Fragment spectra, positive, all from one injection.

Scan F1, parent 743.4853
135.087   4%
137.105   3%
176.968   4%
184.050   10%
194.981   100%
265.241   5%
549.484   11% "C33H66NaO4+"
550.488   3%
575.502   17%
576.511   4%
577.520   4%
603.530   6%
604.537   5%
743.488   11% "C38H73NaO10P+ precursor"
Call: Best ion formula, uncertain: C38H73NaO10P+. tR 6.2 min.

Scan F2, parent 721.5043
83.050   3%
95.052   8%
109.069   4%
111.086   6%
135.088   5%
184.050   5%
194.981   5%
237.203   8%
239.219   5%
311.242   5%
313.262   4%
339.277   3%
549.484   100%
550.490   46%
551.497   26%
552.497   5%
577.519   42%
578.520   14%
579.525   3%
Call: Composition C38H74O10P+; not identified further. tR 6.4 min.

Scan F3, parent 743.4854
184.049   4%
194.981   100%
195.984   3%
381.290   4%
382.289   4%
549.483   11%
550.492   5%
571.467   6%
575.500   18% "C35H68NaO4+"
576.503   4%
577.514   4%
603.535   6%
743.484   10% "C38H73NaO10P+ precursor"
Call: Best ion formula, uncertain: C38H73NaO10P+. tR 6.3 min.

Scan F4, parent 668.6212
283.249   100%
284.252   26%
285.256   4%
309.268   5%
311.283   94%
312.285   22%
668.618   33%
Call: Best ion formula, uncertain: C41H82NO5+. This scan alone may not settle the call. tR 6.3 min.

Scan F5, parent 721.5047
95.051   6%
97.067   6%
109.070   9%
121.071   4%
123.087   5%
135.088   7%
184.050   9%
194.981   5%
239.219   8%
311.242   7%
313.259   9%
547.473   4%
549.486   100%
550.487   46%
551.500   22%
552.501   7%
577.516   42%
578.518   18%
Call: Composition C38H74O10P+; not identified further. tR 6.4 min.

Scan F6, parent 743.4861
121.071   4%
184.051   8%
194.982   100%
237.206   4%
549.484   15% "C33H66NaO4+"
550.491   8%
551.499   4%
575.503   17% "C37H67O4+"
576.510   7%
577.515   3%
603.535   9%
604.534   5%
743.484   17% "C38H73NaO10P+ precursor"
Call: Best ion formula, uncertain: C38H73NaO10P+. tR 6.3 min.

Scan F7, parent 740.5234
109.069   6%
120.936   13%
149.108   5%
163.983   32%
194.982   100%
195.985   5%
265.237   9%
308.283   6%
339.280   6%
549.486   22%
550.492   5%
551.500   6% "C33H68NaO4+"
565.511   7%
571.468   7% "C35H64NaO4+"
577.519   18% "C37H69O4+"
578.523   8%
599.497   15%
600.502   7%
603.535   71%
604.540   24%
697.479   8% "C37H71NaO8P+"
740.524   13% "C39H76NNaO8P+ precursor"
Call: Tentatively the lipid PE 34:1 (C39H76NO8P, [M+Na]+). This ion alone may not settle the call. Confidence 0.59. tR 7.0 min.

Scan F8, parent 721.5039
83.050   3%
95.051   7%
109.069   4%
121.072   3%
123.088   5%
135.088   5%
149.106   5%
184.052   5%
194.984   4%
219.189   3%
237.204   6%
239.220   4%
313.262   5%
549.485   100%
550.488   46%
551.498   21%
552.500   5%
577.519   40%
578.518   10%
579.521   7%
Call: Composition C38H74O10P+; not identified further. tR 6.4 min.

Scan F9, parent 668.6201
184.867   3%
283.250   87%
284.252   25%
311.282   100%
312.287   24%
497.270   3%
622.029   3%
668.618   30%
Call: Best ion formula, uncertain: C41H82NO5+. This spectrum alone may not be enough to confirm it. Confidence 0.73. tR 7.0 min.

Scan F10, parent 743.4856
109.068   5%
120.936   7%
163.984   19%
194.981   100%
265.237   9%
308.283   5%
339.278   6%
549.487   13%
550.490   5%
551.499   7% "C33H68NaO4+"
571.468   5%
575.501   37% "C35H68NaO4+"
576.504   10%
577.516   13% "C35H70NaO4+"
599.503   12% "C37H68NaO4+"
603.535   56%
604.537   24%
605.546   11%
697.479   7% "C37H71NaO8P+"
740.520   8%
741.526   5%
743.489   10% "C38H73NaO10P+ precursor"
Call: Best ion formula, uncertain: C38H73NaO10P+. tR 6.9 min.

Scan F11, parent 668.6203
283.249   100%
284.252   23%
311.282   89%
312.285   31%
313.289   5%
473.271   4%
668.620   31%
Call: Best ion formula, uncertain: C41H82NO5+. This scan alone may not settle the call. tR 6.4 min.

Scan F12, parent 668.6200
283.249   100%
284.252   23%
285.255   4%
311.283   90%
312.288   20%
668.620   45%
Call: Best ion formula, uncertain: C41H82NO5+. This scan alone may not settle the call. tR 6.5 min.

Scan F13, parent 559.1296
223.043   3% "C11H11O3S+"
225.027   4% "C10H6N2NaO3+"
226.022   2% "C9H5N3NaO3+"
263.131   3% "C15H20ClN2+"
285.994   3%
299.052   3% "C20H11OS+"
300.044   3%
301.047   3%
357.057   7%
360.181   4% "C21H22N5O+"
559.129   100% "C26H25ClN6NaO3S+ precursor"
Call: Best ion formula, uncertain: C26H25ClN6NaO3S+. This scan alone may not settle the call. Confidence 0.69. tR 6.2 min.
Possible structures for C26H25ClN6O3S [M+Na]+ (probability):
N#CCCN(C1CCCC1)S(=O)(=O)c1ccc(Nc2ncc3c(n2)-c2ccc(Cl)cc2NC(=O)C3)cc1, p=0.08
[C-]#[N+]CCN(C1CCCC1)S(=O)(=O)c1ccc(Nc2ncc3c(n2)-c2ccc(Cl)cc2NC(=O)C3)cc1, p=0.03
something else, p=0.89

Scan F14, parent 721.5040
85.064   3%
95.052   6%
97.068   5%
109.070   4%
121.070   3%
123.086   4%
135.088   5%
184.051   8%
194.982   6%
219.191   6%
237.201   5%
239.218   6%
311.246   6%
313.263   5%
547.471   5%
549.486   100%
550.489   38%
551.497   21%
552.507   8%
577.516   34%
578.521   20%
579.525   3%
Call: Likely formula C38H73O10P ([M+H]+, ion C38H74O10P+). tR 6.5 min.

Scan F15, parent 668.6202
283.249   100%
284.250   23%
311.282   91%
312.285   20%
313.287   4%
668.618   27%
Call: Best ion formula, uncertain: C41H82NO5+. This scan alone may not settle the call. tR 6.4 min.

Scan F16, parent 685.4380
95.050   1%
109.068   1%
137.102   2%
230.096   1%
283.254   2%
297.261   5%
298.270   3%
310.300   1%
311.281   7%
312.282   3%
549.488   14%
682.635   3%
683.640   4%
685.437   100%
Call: Best ion formula, uncertain: C37H67O7P2+. This scan alone may not settle the call. tR 7.0 min.

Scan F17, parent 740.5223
120.936   8%
121.070   4%
123.086   4%
135.089   5%
163.984   29%
194.981   100%
265.239   12%
339.278   5%
549.485   21% "C33H66NaO4+"
550.490   5%
551.500   7% "C33H68NaO4+"
565.519   6% "C36H69O4+"
571.468   5% "C35H64NaO4+"
577.517   12%
578.517   7%
599.500   12% "C37H68NaO4+"
600.502   6%
603.535   64%
604.537   16%
697.477   7% "C37H71NaO8P+"
698.482   4%
740.524   9% "C39H76NNaO8P+ precursor"
Call: Tentatively the lipid PE 34:1 (C39H76NO8P, [M+Na]+). This ion alone may not settle the call. Confidence 0.65. tR 7.0 min.

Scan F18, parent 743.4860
95.049   3%
109.069   3%
163.983   4%
184.052   5%
194.981   100%
195.984   4%
381.290   13%
382.292   15%
549.489   15% "C35H65O4+"
550.488   7%
551.503   4%
571.467   5%
572.472   3%
575.502   25%
576.503   7%
577.518   3%
603.537   7%
743.485   14% "C38H73NaO10P+ precursor"
Call: Best ion formula, uncertain: C38H73NaO10P+. tR 6.4 min.

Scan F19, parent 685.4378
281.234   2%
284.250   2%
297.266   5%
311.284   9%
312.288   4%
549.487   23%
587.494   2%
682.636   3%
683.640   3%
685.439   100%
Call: Composition C42H63NaO4P+; not identified further. This ion alone may not settle the call. tR 7.0 min.

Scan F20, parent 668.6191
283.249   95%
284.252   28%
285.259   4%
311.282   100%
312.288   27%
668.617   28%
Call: Best ion formula, uncertain: C41H82NO5+. This scan alone may not settle the call. tR 6.4 min.

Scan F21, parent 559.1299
223.043   3% "C11H11O3S+"
224.047   1%
226.023   1%
227.026   2%
263.124   2%
284.999   1%
285.995   1%
287.002   1%
299.051   2%
300.047   1%
301.045   5%
355.052   2%
356.062   1% "C18H15ClN3OS+"
357.053   3%
358.067   2%
360.187   2%
373.076   2%
559.129   100% "C26H25ClN6NaO3S+ precursor"
Call: Best ion formula, uncertain: C26H25ClN6NaO3S+. This scan alone may not settle the call. Confidence 0.69. tR 6.2 min.
Possible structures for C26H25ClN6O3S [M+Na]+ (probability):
N#CCCN(C1CCCC1)S(=O)(=O)c1ccc(Nc2ncc3c(n2)-c2ccc(Cl)cc2NC(=O)C3)cc1, p=0.08
[C-]#[N+]CCN(C1CCCC1)S(=O)(=O)c1ccc(Nc2ncc3c(n2)-c2ccc(Cl)cc2NC(=O)C3)cc1, p=0.03
something else, p=0.89

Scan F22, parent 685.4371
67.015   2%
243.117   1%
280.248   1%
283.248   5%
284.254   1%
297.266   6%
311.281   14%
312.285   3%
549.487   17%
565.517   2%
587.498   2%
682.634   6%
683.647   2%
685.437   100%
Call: Composition C42H63NaO4P+; not identified further. This ion alone may not settle the call. tR 7.0 min.

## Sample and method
Organism or sample type: Staphylococcus sp.
Mass spectrometer: impact HD
Run details: material: culture extract of skin isolate; extract: SPE HLB, 100% MeOH elution; medium: TSB; setting: human skin isolate
Study: Human Skin Microbiome Isolates
Repository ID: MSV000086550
